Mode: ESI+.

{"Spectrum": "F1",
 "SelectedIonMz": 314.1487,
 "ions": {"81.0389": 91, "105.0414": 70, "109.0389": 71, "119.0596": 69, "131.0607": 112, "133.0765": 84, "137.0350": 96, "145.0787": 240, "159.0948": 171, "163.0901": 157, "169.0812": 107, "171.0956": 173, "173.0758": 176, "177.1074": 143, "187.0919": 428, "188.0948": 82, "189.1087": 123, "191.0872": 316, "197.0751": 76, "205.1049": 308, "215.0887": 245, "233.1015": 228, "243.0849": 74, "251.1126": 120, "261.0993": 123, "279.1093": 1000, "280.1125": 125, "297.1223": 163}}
Losses from the precursor: NH3 to 297.1223. Fragments with one fitting formula: 131.0607 C8H7N2+, 119.0596 C7H7N2+, 109.0389 C5H5N2O+. No confident formula. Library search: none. RT = 197 s

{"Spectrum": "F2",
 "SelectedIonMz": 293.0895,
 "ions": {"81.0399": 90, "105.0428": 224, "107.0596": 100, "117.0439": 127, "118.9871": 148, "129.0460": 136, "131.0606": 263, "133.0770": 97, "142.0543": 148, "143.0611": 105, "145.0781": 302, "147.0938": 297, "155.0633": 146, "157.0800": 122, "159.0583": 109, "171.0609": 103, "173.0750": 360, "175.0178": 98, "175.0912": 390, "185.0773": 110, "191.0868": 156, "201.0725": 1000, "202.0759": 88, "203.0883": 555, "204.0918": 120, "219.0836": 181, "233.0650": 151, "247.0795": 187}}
Fragments with one fitting formula: 131.0606 C8H7N2+, 117.0439 C7H5N2+, 107.0596 C6H7N2+. No confident formula. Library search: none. RT = 186 s

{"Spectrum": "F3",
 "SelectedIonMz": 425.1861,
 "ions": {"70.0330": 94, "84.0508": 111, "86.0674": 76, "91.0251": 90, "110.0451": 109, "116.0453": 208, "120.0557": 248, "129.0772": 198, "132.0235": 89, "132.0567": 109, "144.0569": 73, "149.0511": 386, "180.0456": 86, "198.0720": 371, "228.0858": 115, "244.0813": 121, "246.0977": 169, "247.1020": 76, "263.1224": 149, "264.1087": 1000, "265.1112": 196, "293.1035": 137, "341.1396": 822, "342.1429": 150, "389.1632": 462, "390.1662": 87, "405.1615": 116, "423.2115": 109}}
Losses from the precursor: 2 H2O to 389.1632. No confident formula. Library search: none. RT = 154 s

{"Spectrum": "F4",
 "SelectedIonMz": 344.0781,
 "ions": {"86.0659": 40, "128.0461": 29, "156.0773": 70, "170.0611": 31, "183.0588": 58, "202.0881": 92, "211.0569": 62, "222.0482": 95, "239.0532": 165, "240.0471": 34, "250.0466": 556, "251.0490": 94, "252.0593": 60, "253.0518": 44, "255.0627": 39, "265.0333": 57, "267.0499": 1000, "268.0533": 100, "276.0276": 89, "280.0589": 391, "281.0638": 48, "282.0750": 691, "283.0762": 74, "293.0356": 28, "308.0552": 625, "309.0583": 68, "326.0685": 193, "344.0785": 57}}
Likely formula C17H13NO7 ([M+H]+, ion C17H14NO7+). RT = 122 s.
Peak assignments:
250.0466 = C12H10O6+•
265.0333 = C12H9O7+ loss of C5H5N
267.0499 = C12H11O7+ loss of C5H3N
280.0589 = C16H10NO4+ loss of CH2O2 + H2O
282.0750 = C16H12NO4+ loss of CH2O3
308.0552 = C17H10NO5+ loss of 2 H2O
344.0785 = precursor
Candidates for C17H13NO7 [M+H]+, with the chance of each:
COc1cccc2c1cc(N(O)O)c1c(C(=O)O)cc3c(c12)OCO3 7%
COc1ccc2cc(N(O)O)c3c(C(=O)O)cc4c(c3c2c1)OCO4 4%
COc1c(N(O)O)c2c(C(=O)O)cc3c(c2c2ccccc12)OCO3 3%
none of these 86%

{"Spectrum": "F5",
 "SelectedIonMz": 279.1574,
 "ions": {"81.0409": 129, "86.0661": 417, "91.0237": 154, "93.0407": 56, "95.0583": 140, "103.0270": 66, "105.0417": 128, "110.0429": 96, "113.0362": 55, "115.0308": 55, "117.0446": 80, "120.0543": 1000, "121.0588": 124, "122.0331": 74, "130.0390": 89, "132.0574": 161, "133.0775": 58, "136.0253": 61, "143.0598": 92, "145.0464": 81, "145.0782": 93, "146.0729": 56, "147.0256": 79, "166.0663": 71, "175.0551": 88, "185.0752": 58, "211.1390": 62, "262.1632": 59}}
Fragments with one fitting formula: 143.0598 C9H7N2+, 117.0446 C7H5N2+. No confident formula. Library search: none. RT = 167 s

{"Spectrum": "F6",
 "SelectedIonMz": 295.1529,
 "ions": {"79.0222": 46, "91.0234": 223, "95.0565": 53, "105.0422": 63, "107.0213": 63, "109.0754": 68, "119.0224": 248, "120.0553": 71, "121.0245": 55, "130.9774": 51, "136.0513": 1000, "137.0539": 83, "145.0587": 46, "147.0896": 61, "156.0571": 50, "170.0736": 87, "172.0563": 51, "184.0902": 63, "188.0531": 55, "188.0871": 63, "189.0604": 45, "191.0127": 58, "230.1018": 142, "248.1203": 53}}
Fragments with one fitting formula: 120.0553 C6H6N3+, 109.0754 C6H9N2+. No confident formula. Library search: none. RT = 99 s

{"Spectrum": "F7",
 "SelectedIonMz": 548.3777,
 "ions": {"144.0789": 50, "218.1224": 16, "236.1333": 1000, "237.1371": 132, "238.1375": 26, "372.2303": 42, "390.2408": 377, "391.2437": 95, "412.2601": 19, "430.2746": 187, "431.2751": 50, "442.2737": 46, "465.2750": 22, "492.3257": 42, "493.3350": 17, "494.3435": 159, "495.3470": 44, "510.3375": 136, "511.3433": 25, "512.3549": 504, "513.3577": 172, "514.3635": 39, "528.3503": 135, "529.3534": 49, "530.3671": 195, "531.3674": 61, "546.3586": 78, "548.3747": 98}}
Losses from the precursor: H2O to 530.3671, 2 H2O to 512.3549, 3 H2O to 494.3435. No confident formula. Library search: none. RT = 211 s

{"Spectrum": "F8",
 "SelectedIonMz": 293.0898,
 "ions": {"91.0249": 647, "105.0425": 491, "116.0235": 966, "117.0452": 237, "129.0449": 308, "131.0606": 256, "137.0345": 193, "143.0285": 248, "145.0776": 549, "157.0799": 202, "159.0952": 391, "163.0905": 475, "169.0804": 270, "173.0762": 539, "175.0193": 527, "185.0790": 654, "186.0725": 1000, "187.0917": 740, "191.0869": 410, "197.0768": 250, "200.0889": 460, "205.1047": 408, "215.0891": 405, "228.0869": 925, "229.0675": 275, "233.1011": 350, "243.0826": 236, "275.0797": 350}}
Losses from the precursor: H2O to 275.0797. Fragments with one fitting formula: 131.0606 C8H7N2+, 129.0449 C8H5N2+, 117.0452 C7H5N2+. No confident formula. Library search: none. RT = 196 s

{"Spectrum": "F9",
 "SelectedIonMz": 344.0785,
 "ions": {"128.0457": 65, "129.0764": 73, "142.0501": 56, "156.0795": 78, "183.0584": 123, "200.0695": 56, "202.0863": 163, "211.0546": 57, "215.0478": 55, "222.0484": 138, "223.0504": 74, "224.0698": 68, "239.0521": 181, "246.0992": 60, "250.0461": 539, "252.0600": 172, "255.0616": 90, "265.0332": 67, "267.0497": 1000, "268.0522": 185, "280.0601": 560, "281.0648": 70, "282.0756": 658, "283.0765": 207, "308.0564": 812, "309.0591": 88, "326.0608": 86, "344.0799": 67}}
Likely formula C17H13NO7 ([M+H]+, ion C17H14NO7+). RT = 123 s.
Peak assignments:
142.0501 = C6H8NO3+
200.0695 = C12H10NO2+
224.0698 = C14H10NO2+
250.0461 = C12H10O6+•
265.0332 = C12H9O7+ loss of C5H5N
267.0497 = C12H11O7+ loss of C5H3N
280.0601 = C16H10NO4+ loss of CH2O2 + H2O
282.0756 = C16H12NO4+ loss of CH2O3
308.0564 = C17H10NO5+ loss of 2 H2O
344.0799 = precursor
Candidates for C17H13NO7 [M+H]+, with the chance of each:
COc1cccc2c1cc(N(O)O)c1c(C(=O)O)cc3c(c12)OCO3 7%
COc1ccc2cc(N(O)O)c3c(C(=O)O)cc4c(c3c2c1)OCO4 4%
COc1c(N(O)O)c2c(C(=O)O)cc3c(c2c2ccccc12)OCO3 3%
none of these 86%

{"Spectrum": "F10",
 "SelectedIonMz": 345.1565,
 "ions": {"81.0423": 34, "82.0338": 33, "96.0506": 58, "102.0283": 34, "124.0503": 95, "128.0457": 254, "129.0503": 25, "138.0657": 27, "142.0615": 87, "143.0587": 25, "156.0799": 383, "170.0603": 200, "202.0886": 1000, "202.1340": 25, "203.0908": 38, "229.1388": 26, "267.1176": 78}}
Fragments with one fitting formula: 156.0799 C11H10N+, 124.0503 C5H6N3O+. No confident formula. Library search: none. RT = 111 s

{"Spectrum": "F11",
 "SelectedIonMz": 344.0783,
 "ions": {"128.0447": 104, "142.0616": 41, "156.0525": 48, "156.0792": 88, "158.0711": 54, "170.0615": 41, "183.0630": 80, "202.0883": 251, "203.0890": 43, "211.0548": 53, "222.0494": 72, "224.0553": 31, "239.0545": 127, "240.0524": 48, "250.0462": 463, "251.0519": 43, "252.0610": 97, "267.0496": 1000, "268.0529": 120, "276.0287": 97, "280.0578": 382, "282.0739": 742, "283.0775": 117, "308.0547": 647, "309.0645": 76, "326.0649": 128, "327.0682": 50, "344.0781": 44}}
Likely formula C17H13NO7 ([M+H]+, ion C17H14NO7+). RT = 119 s.
Peak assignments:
239.0545 = C11H11O6+
250.0462 = C12H10O6+•
267.0496 = C12H11O7+ loss of C5H3N
280.0578 = C13H12O7+•
308.0547 = C17H10NO5+ loss of 2 H2O
326.0649 = C17H12NO6+ loss of H2O
344.0781 = precursor
Candidates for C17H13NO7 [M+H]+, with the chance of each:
COc1cccc2c1cc(N(O)O)c1c(C(=O)O)cc3c(c12)OCO3 7%
COc1ccc2cc(N(O)O)c3c(C(=O)O)cc4c(c3c2c1)OCO4 4%
COc1c(N(O)O)c2c(C(=O)O)cc3c(c2c2ccccc12)OCO3 3%
none of these 86%

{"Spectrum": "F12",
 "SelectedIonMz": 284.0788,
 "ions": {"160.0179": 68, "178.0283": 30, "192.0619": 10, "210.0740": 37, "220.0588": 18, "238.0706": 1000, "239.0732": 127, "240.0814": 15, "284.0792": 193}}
Tentative formulas, best first: C13H18NO2S2+ (score 0.09, explains 57%). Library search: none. RT = 138 s

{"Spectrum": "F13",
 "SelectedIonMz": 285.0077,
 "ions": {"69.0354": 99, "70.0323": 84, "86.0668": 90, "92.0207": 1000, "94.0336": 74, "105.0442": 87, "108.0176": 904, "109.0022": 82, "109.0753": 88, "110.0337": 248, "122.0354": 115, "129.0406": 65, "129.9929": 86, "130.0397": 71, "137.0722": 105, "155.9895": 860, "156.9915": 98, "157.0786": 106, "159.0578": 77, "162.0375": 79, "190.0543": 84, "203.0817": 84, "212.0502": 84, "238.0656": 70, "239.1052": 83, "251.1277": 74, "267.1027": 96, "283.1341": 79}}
No confident formula. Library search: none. RT = 171 s

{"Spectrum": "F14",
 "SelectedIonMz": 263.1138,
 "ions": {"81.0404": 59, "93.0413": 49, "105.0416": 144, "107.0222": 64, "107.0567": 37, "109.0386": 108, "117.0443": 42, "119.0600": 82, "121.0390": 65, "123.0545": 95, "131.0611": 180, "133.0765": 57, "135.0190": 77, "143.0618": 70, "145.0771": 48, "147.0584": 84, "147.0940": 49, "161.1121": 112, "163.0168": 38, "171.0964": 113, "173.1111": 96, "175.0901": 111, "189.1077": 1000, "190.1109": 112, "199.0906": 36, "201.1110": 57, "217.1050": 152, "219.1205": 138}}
Fragments with one fitting formula: 133.0765 C8H9N2+, 119.0600 C7H7N2+. No confident formula. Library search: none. RT = 223 s

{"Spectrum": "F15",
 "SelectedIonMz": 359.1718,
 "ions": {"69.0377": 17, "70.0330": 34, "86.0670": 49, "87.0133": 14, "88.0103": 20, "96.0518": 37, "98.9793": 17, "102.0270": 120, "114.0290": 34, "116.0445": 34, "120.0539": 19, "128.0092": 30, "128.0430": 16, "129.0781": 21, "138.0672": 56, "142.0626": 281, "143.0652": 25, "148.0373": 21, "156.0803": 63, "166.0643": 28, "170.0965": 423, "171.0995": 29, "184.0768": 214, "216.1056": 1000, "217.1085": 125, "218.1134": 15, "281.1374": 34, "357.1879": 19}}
Fragments with one fitting formula: 170.0965 C12H12N+, 156.0803 C11H10N+. No confident formula. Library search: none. RT = 156 s

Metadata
Source: Cortinarius alboviolaceus
Instrument: impact HD
Sample: setting: wild collected, mushroom festival, rural; material: mushroom fruiting body tissue; extract: methanol
Dataset: Mount Pisgah Mushrooms 2019 Samples
